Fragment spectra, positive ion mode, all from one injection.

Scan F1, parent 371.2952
strong (>30%): 81.0700 [C6H9+]
medium (5-30%): 79.0542 [C6H7+] 93.0696 [C7H9+] 95.0854 [C7H11+] 105.0698 [C8H9+] 107.0490 [C7H7O+] 107.0853 [C8H11+] 109.1009 [C8H13+] 119.0851 [C9H11+] 121.1010 [C9H13+] 135.1164 [C10H15+] 147.1165 [C11H15+] 157.1014 [C12H13+] 159.1163 [C12H15+] 173.1322 [C13H17+ loss of C12H22O2] 175.1477 [C13H19+ loss of C12H20O2] 199.1472 [C15H19+ loss of C10H20O2] 217.1584 [C15H21O+ loss of C10H18O] 235.1693 [C15H23O2+ loss of C10H16] 353.2479
weak (<5%): 67.0545 145.1005
Call: Tentatively Methyl Deoxycholate, COC(=O)CCC(C)C1CCC2C3CCC4CC(O)CCC4(C)C3CC(O)C12C or a related isomer (C25H42O4, [M+H-2H2O]+). This scan alone may not settle the call. Elutes at 6.7 min.
Structure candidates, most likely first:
  Methyl Deoxycholate, COC(=O)CCC(C)C1CCC2C3CCC4CC(O)CCC4(C)C3CC(O)C12C as [M+H-2H2O]+ 35%
  COC(=O)CCC(C)C1CCC2C3C(O)CC4CC(O)CCC4(C)C3CCC12C as [M+H-2H2O]+ 4%
  COC(=O)CCC(C)C1CCC2C3CCC4C=CCCC4(C)C3CC(O)C12C as [M+H-H2O]+ 4%
  COC(=O)CCC(C)C1CCC2C3CCC4CC(O)CCC4(C)C3C(O)CC12C as [M+H-2H2O]+ 3%
  something else 54%

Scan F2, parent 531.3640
strong (>30%): 531.3653 [C30H52NaO6+ (precursor)]
medium (5-30%): 89.0598 207.0986 [C10H16NaO3+] 513.3553 [C30H50NaO5+ loss of H2O]
weak (<5%): 55.9785 57.0394 57.0704 [C4H9+] 84.9072 122.0991 133.0865 207.1360 [C11H20NaO2+] 284.3396 298.0779 346.3069 489.0867
Call: Tentative composition C30H52NaO6+. Elutes at 6.7 min.

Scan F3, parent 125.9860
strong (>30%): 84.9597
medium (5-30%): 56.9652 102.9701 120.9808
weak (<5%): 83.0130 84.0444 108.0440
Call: Likely calcium adduct ion: CaC3H4NO2+. Elutes at 6.7 min.

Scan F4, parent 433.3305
strong (>30%): 255.2103 [C19H27+ loss of C8H18O4] 273.2207 [C19H29O+ loss of C8H16O3]
medium (5-30%): 85.0648 [C5H9O+] 147.1166 [C11H15+] 159.1168 [C12H15+] 161.1323 [C12H17+] 173.1323 [C13H17+] 271.2048 [C19H27O+ loss of C8H18O3] 274.2239 357.2786 [C24H37O2+ loss of C3H8O2] 415.3202 [C27H43O3+ loss of H2O] 433.3319 [C27H45O4+ (precursor)]
weak (<5%): 95.0853 107.0853 113.0596 [C6H9O2+] 121.1011 133.1012 135.1166 145.1010 [C11H13+] 253.1947 256.2139 416.3235
Call: Tentatively Barbourgenin, CC1C2C(CC3C4CCC5CC(O)CCC5(C)C4CCC32C)OC12CCC(CO)CO2 or a related isomer (C27H44O4, [M+H]+). Elutes at 6.7 min.

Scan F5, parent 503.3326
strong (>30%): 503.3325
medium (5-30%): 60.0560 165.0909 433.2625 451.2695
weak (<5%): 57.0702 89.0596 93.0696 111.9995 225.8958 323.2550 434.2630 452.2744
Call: By mass alone: 93.0696 C7H9+, 89.0596 C4H9O2+, 57.0702 C4H9+. No formula scored well. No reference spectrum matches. Elutes at 6.7 min.

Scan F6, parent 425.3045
strong (>30%): 149.0961 [C10H13O+]
medium (5-30%): 90.9767 109.1011 [C8H13+] 151.0753 [C9H11O2+] 189.1636 [C14H21+] 191.1067 [C12H15O2+] 221.1174 [C13H17O3+]
weak (<5%): 81.0698 93.0698 95.0855 107.0855 119.0857 121.1011 133.1013 135.1168 [C10H15+] 147.1167 150.0994 165.0908 189.1275 191.1792 217.1227 220.9346
Call: Tentative composition C28H41O3+. Elutes at 6.7 min.

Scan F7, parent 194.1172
strong (>30%): 135.0440 [C8H7O2+ loss of C3H9N] 194.1175 [C11H16NO2+ (precursor)]
medium (5-30%): 58.0655 [C3H8N+ loss of C8H8O2]
weak (<5%): 89.0596 107.0491 [C7H7O+ loss of C4H9NO] 111.9682 136.0473 154.1225
Call: Tentatively (4-carboxyphenyl)methyl-trimethylazanium, C[N+](C)(C)Cc1ccc(C(=O)O)cc1 (C11H16NO2, [M]+). Elutes at 6.7 min.
Structure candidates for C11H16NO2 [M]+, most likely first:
  (4-carboxyphenyl)methyl-trimethylazanium, C[N+](C)(C)Cc1ccc(C(=O)O)cc1 58%
  (3-carboxyphenyl)methyl-trimethylazanium, C[N+](C)(C)Cc1cccc(C(=O)O)c1 6%
  something else 36%

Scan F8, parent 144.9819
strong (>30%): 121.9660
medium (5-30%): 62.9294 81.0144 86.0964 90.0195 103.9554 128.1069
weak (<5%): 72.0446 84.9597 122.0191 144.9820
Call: Reads as inorganic or metal-containing ion. This scan alone may not settle the call. Elutes at 6.7 min.

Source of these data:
Organism: Homo sapiens
Acquired on: Q Exactive
Study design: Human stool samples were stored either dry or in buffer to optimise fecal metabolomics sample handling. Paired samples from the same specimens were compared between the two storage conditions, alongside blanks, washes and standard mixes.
Method: C18 RP UHPLC positive, Q Exactive
Treatment: stored dry (no buffer)
Material: stool
Project: Neurogerm Core buffer-stored samples.
Accession: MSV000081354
